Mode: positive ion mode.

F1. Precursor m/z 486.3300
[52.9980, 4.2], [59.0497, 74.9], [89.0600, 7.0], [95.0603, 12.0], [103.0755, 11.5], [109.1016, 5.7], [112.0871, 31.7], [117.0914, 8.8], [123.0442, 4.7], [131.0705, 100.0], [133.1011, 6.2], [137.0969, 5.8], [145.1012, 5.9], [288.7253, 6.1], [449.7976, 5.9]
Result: Fragments with one fitting formula: 145.1012 C11H13+, 137.0969 C9H13O+, 133.1011 C10H13+, 131.0705 C6H11O3+, 117.0914 C6H13O2+, 112.0871 C5H10N3+, 109.1016 C8H13+, 103.0755 C5H11O2+, 95.0603 C5H7N2+, 89.0600 C4H9O2+, 59.0497 C3H7O+. Candidate ion formulas, none certain: C26H45N3NaO4+ 0.12. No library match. RT 244 s.

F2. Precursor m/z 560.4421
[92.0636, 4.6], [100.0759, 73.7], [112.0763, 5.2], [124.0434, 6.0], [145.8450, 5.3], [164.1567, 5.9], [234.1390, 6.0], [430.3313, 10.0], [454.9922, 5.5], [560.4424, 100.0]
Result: Tentative composition C33H58N3O4+. Likely class: Steroids and steroid derivatives. (p = 0.67). RT 246 s.
Peaks:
  100.0759: C5H10NO+
  112.0763: C6H10NO+
  430.3313: C27H44NO3+ (loss of C6H14N2O)
  560.4424: C33H58N3O4+ (precursor)
Candidates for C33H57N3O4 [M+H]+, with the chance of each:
  CC(=O)NCCCCNCCCNC(=O)CCC(C)C1CCC2C3C(O)CC4CC(=O)CCC4(C)C3CCC12C (in silico), p=10%
  something else, p=90%

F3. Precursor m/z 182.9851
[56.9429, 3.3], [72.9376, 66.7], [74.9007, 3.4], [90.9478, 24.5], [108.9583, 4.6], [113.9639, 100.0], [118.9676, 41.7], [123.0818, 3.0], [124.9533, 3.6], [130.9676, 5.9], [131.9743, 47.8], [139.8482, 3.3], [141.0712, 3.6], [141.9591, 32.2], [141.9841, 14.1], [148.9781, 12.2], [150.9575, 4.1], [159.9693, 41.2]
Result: Reads as inorganic or metal-containing ion. (p = 0.80). RT 249 s.

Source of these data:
Organism: Rattus norvegicus
Mass spectrometer: Q Exactive
Study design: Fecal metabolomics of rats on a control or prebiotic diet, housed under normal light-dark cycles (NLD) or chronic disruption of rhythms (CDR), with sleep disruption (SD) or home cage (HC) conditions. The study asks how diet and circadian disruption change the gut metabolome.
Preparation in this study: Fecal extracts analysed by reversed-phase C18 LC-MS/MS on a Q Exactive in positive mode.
Material: feces
Treatment: control diet
Study: ONR Primary - Rat - fecal
Keywords: ONR, Stool, metabolomics, sleep, GNPS
